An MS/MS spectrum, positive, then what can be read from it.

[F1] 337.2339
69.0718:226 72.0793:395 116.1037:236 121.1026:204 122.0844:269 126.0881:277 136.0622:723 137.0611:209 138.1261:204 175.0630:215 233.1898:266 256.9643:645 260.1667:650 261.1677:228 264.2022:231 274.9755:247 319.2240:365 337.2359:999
Mass differences fit H2O to 319.2240. Eluted at 5.4 min.

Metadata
Species: Pseudomonas aeruginosa
Mass spectrometer: impact
Study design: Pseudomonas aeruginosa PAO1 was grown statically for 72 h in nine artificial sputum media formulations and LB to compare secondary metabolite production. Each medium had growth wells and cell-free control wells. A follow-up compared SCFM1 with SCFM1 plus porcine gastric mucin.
Medium: Soothill artificial sputum medium
Porcine gastric mucin % w/v: 0.5
Setting: static 24-well plate, 37 C
Time: 72 h
Strain: PAO1
Data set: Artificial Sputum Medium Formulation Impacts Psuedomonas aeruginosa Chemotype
